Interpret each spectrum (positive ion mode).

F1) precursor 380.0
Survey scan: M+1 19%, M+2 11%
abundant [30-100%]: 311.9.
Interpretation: Reads as inorganic or metal-containing ion. A better scan would help confirm this. Elutes at 17.0 min. CE 35.

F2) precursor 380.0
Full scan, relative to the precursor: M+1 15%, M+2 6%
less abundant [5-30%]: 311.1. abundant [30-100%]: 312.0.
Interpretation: Reads as inorganic or metal-containing ion. A better scan would help confirm this. Elutes at 16.9 min. CE 35.

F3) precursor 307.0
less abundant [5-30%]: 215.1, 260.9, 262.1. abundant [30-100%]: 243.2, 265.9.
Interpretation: Reads as inorganic or metal-containing ion. A better scan would help confirm this. Elutes at 16.8 min. CE 35.

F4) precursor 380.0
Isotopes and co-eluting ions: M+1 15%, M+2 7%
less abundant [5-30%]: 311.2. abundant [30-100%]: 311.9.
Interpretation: Reads as inorganic or metal-containing ion. Elutes at 16.8 min. CE 35.

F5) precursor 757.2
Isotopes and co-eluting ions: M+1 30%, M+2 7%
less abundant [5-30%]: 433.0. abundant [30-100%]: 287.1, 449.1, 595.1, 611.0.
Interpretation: Tentative composition C33H41O20+. Elutes at 17.9 min. CE 35.

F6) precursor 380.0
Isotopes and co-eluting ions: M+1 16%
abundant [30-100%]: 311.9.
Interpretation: Reads as inorganic or metal-containing ion. A better scan would help confirm this. Elutes at 17.0 min. CE 35.

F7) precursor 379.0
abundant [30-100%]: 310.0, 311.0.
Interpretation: Reads as inorganic or metal-containing ion. A better scan would help confirm this. Elutes at 17.1 min. CE 35.

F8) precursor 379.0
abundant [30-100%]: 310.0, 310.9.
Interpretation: Reads as inorganic or metal-containing ion. A better scan would help confirm this. Elutes at 17.1 min. CE 35.

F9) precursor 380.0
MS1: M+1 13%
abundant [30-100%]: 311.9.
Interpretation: Reads as inorganic or metal-containing ion. Elutes at 17.3 min. CE 35.

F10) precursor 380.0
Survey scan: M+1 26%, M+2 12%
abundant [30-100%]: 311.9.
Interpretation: Reads as inorganic or metal-containing ion. A better scan would help confirm this. Elutes at 16.9 min. CE 35.

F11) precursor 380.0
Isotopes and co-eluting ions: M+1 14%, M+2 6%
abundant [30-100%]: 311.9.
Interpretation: Reads as inorganic or metal-containing ion. A better scan would help confirm this. Elutes at 16.8 min. CE 35.

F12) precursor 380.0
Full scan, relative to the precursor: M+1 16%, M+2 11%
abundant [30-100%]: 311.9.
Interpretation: Reads as inorganic or metal-containing ion. A better scan would help confirm this. Elutes at 16.9 min. CE 35.

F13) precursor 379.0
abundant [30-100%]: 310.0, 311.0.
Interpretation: Reads as inorganic or metal-containing ion. A better scan would help confirm this. Elutes at 16.9 min. CE 35.

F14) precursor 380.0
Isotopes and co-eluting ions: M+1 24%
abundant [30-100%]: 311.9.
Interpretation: Reads as inorganic or metal-containing ion. Elutes at 17.0 min. CE 35.

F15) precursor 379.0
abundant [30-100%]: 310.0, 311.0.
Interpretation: Reads as inorganic or metal-containing ion. A better scan would help confirm this. Elutes at 17.0 min. CE 35.

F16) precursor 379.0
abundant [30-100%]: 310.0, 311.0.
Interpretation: Reads as inorganic or metal-containing ion. A better scan would help confirm this. Elutes at 16.9 min. CE 35.

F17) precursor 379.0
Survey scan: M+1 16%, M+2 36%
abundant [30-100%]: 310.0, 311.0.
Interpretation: Reads as inorganic or metal-containing ion. A better scan would help confirm this. Elutes at 16.9 min. CE 35.

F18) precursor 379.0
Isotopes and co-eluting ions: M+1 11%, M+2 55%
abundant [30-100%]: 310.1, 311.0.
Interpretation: Reads as inorganic or metal-containing ion. A better scan would help confirm this. Elutes at 17.0 min. CE 35.

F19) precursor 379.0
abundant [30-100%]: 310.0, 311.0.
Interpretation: Reads as inorganic or metal-containing ion. A better scan would help confirm this. Elutes at 16.9 min. CE 35.

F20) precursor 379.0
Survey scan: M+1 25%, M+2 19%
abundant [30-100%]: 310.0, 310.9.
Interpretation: Reads as inorganic or metal-containing ion. A better scan would help confirm this. Elutes at 16.8 min. CE 35.

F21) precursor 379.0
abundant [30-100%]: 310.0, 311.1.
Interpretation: Reads as inorganic or metal-containing ion. A better scan would help confirm this. Elutes at 17.0 min. CE 35.

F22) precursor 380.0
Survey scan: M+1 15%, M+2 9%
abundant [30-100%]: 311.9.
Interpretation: Reads as inorganic or metal-containing ion. A better scan would help confirm this. Elutes at 17.0 min. CE 35.

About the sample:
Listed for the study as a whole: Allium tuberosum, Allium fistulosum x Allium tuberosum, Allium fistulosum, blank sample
MS platform: LTQ-FT (Thermo Fisher Scientific)
Run details: organism: Allium fistulosum x Allium tuberosum; tissue: leaf; cultivar: Nakamidori
Project: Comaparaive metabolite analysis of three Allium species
